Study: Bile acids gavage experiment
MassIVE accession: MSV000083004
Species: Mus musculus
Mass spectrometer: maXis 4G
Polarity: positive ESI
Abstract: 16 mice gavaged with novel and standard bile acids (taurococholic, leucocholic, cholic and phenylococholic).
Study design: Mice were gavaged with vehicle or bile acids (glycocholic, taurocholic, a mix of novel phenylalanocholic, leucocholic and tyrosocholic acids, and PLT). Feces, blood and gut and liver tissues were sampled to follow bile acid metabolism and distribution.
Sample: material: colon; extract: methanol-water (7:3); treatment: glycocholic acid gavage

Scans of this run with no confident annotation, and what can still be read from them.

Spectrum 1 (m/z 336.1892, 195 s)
- Large [over 15%]: 175.0744	123.0440 [C7H7O2+]	163.0773	110.0712 [C5H8N3+]	149.0598 [C9H9O2+]	143.1152
- Small [up to 15%]: 299.1314	176.0802	177.0919 [C11H13O2+]	86.0946	147.1113	155.0803	193.0869 [C11H13O3+]	225.0955	173.1287 [C8H17N2O2+]	137.0616	166.0821 [C4H12N3O4+]	161.0618	183.1484 [C10H19N2O+]	152.0849	177.0526	135.0794	185.1647 [C10H21N2O+]	151.0799	203.0731	156.0774 [C6H10N3O2+]	322.1888	133.0698
Annotation: Likely formula C17H25N3O4 ([M+H]+, ion C17H26N3O4+). This scan alone may not settle the call. Estimated probability 0.70.
Candidates for C17H25N3O4 [M+H]+, with the chance of each: Gly-Leu-Phe, CC(C)CC(NC(=O)CN)C(=O)NC(Cc1ccccc1)C(=O)O 17%; Leu-Gly-Phe, CC(C)CC(N)C(=O)NCC(=O)NC(Cc1ccccc1)C(=O)O 11%; Phe-Gly-Leu, CC(C)CC(NC(=O)CNC(=O)C(N)Cc1ccccc1)C(=O)O 4%; Phe-Gly-Ile, CCC(C)C(NC(=O)CNC(=O)C(N)Cc1ccccc1)C(=O)O 3%; none of these 65%

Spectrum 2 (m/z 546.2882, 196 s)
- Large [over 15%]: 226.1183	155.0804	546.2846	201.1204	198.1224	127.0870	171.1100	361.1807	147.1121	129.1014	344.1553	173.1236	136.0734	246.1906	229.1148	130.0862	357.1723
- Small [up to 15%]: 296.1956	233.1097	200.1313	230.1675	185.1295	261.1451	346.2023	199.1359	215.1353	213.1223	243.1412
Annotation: Low-mass fragments fit 147.1121 C6H15N2O2+, 130.0862 C6H12NO2+, 127.0870 C6H11N2O+.

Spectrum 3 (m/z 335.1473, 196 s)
- Large [over 15%]: 175.0748 [C11H11O2+]	110.0723	123.0443 [C7H7O2+]	149.0584	163.0748 [C10H11O2+]	129.0701 [C10H9+]
- Small [up to 15%]: 120.0857	160.0492	137.0605 [C8H9O2+]	193.0836	105.0689	130.0752	176.0842	132.0829	84.0808	145.0807	107.0853 [C8H11+]	121.0663	150.0654	84.0458	144.0788	95.0477	318.1753	135.0790	157.0644 [C11H9O+]	167.0967	178.1412	164.0868
Annotation: Likely formula C18H22O6 ([M+H]+, ion C18H23O6+). Estimated probability 0.76.

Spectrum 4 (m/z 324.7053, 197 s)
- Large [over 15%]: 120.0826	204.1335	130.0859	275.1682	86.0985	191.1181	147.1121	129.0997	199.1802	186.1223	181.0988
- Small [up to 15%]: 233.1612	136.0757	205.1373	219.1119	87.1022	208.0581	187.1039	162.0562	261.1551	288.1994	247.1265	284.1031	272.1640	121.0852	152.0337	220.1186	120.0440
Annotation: Unknown.

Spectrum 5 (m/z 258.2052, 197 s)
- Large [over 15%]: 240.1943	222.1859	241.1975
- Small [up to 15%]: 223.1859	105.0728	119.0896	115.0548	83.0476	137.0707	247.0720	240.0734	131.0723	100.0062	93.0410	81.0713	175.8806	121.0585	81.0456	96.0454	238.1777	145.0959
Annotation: Ion formula C14H28NO3+; adduct and structure open. This scan alone may not settle the call.

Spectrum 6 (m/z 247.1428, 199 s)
- Large [over 15%]: 135.1169 [C10H15+]
- Small [up to 15%]: 112.1106	155.1175 [C8H15N2O+ (loss of C6H4O)]	136.1208	133.1027	146.0350	120.0570	153.0980	119.0447	149.1327 [C11H17+ (loss of C3H2N2O2)]	93.0706 [C7H9+]	129.1405	147.0431 [C9H7O2+]	107.0507	195.1348	131.0842	178.1253	98.0570
Annotation: Best ion formula, uncertain: C14H19N2O2+. Estimated probability 0.82.

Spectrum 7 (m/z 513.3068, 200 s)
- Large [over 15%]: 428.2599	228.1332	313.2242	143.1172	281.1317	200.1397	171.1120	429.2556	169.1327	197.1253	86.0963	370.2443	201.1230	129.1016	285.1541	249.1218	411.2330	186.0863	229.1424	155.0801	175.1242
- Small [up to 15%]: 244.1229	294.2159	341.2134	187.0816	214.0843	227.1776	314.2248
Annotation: Low-mass fragments fit 86.0963 C5H12N+. Often a marker: 86.0963 (leucine or isoleucine immonium); isomers are possible.

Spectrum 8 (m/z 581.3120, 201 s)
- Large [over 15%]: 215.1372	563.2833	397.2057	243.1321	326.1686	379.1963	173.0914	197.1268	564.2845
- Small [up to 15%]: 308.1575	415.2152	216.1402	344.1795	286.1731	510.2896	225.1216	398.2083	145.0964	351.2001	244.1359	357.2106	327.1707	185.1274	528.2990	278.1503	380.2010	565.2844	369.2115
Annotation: Ranked ion formulas (unconfirmed): C30H39F2N8O2+ 0.86. Top candidate: [M+H]+ of C30H38F2N8O2. Under C30H39F2N8O2+: fragment formulas: 565.2844 C29H35F2N8O2+, 415.2152 C20H25F2N8+, 379.1963 C24H25F2N2+, 369.2115 C18H27F2N4O2+, 357.2106 C17H27F2N4O2+, 351.2001 C18H25F2N4O+, 344.1795 C24H23FN+, 326.1686 C16H22F2N3O2+, 308.1575 C16H20F2N3O+, 286.1731 C14H22F2N3O+, 145.0964 C6H13N2O2+.

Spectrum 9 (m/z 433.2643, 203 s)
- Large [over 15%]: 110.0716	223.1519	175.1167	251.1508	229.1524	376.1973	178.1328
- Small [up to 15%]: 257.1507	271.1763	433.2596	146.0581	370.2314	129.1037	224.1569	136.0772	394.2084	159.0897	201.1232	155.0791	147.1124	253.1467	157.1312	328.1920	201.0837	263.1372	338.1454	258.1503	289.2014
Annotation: Low-mass fragments fit 147.1124 C6H15N2O2+.

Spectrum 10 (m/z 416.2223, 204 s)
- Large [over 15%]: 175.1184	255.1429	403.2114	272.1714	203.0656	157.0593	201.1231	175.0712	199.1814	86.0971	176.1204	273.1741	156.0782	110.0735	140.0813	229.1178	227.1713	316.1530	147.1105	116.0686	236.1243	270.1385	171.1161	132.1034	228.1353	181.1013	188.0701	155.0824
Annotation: Low-mass fragments fit 171.1161 C13H15+, 140.0813 C6H10N3O+, 86.0971 C5H12N+. Often a marker: 86.0971 (leucine or isoleucine immonium); isomers are possible.

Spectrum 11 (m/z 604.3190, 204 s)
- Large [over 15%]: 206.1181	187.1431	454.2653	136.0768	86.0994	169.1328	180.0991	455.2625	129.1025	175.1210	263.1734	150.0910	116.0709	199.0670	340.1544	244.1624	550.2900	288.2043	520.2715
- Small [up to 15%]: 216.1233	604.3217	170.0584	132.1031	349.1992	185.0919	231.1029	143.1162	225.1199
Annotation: Losses from the precursor: 3 H2O to 550.2900. Low-mass fragments fit 129.1025 C6H13N2O+, 116.0709 C5H10NO2+.

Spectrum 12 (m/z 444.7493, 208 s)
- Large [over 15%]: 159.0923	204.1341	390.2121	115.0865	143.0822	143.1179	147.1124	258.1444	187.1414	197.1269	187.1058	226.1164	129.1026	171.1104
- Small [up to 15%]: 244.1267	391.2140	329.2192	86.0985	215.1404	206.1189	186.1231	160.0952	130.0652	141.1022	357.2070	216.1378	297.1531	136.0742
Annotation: Low-mass fragments fit 159.0923 C10H11N2+, 147.1124 C6H15N2O2+, 143.1179 C7H15N2O+, 141.1022 C7H13N2O+, 130.0652 C9H8N+, 129.1026 C6H13N2O+, 115.0865 C5H11N2O+. Often a marker: 159.0923 (tryptophan immonium); isomers are possible.

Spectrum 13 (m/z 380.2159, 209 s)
- Large [over 15%]: 187.1435 [C9H19N2O2+]	142.1223 [C8H16NO+]	86.0975	101.0714 [C4H9N2O+]	120.0816 [C8H10N+]
- Small [up to 15%]: 143.1201	188.1472	124.1125 [C8H14N+]	169.1357	126.1276 [C8H16N+]
Annotation: Likely formula C19H29N3O5 ([M+H]+, ion C19H30N3O5+). Likely class: Polypeptides. Estimated probability 0.91.
Candidates for C19H29N3O5 [M+H]+, with the chance of each: Thr-Leu-Phe, CC(C)CC(NC(=O)C(N)C(C)O)C(=O)NC(Cc1ccccc1)C(=O)O 12%; Thr-Ile-Phe, CCC(C)C(NC(=O)C(N)C(C)O)C(=O)NC(Cc1ccccc1)C(=O)O 11%; none of these 77%

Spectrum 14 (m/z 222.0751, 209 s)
- Large [over 15%]: 162.0554 [C9H8NO2+ (loss of C2H4O2)]	116.0510	144.0441 [C9H6NO+ (loss of C2H6O3)]	134.0600 [C8H8NO+ (loss of C3H4O3)]
- Small [up to 15%]: 145.0515 [C9H7NO+•]	135.0707	163.0588	117.0537	148.0410	106.0656 [C7H8N+]	107.0483 [C7H7O+]	120.0517	122.0637	160.0477	91.0557	132.9608	126.0378
Annotation: Best ion formula, uncertain: C11H12NO4+. This spectrum alone may not be enough to confirm it. Estimated probability 0.59.
Candidates for C11H11NO4 [M+H]+, with the chance of each: 3,5-dihydroxy-3-(2-oxopropyl)-1H-indol-2-one, CC(=O)CC1(O)C(=O)Nc2ccc(O)cc21 12%; Methyl 5-hydroxyoxindole-3-acetate, COC(=O)CC1C(=O)Nc2ccc(O)cc21 8%; none of these 80%

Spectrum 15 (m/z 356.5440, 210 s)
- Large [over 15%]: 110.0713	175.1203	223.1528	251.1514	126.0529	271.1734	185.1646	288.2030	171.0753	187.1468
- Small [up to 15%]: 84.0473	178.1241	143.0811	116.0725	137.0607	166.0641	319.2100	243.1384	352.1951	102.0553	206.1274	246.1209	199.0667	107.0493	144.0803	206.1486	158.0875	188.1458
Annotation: Low-mass fragments fit 144.0803 C10H10N+, 143.0811 C6H11N2O2+, 110.0713 C5H8N3+, 107.0493 C7H7O+, 102.0553 C4H8NO2+. Often a marker: 110.0713 (histidine immonium); isomers are possible.

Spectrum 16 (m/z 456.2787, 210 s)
- Large [over 15%]: 212.1032 [C9H14N3O3+]	155.0823 [C7H11N2O2+]	110.0717 [C5H8N3+]	217.1349	297.1896	136.0767 [C8H10NO+]	86.0986	120.0802 [C8H10N+]	143.1187 [C7H15N2O+]	197.1291 [C10H17N2O2+]	235.1172 [C10H19O6+]	213.0993	129.1025 [C6H13N2O+]
- Small [up to 15%]: 169.1346	183.1098	215.1337	173.1239	159.0919 [C10H11N2+]	188.0927	272.1662	263.1346 [C9H19N4O5+]	127.0857 [C6H11N2O+]	130.0863 [C6H12NO2+]	201.1199	192.1029 [C11H14NO2+]	265.0812	147.0440 [C9H7O2+]	207.1204
Annotation: Best ion formula, uncertain: C21H38N5O6+. This scan alone may not settle the call. Estimated probability 0.70.

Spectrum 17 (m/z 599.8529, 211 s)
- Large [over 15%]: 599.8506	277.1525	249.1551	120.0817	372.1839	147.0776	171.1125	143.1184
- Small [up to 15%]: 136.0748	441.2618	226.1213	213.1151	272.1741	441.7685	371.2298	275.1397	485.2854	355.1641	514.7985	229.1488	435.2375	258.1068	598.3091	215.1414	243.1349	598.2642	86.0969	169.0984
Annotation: Low-mass fragments fit 143.1184 C7H15N2O+, 86.0969 C5H12N+. Often a marker: 86.0969 (leucine or isoleucine immonium); isomers are possible.

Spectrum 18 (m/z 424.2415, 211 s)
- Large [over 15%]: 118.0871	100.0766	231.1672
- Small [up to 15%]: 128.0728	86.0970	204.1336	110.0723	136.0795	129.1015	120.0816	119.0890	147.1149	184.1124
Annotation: Low-mass fragments fit 120.0816 C8H10N+, 86.0970 C5H12N+.

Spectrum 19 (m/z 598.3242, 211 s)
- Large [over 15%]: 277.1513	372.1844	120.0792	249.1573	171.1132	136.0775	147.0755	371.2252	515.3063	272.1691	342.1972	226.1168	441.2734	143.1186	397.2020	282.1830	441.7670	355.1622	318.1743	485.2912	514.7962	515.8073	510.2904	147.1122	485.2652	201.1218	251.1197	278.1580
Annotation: Low-mass fragments fit 147.1122 C6H15N2O2+, 143.1186 C7H15N2O+.
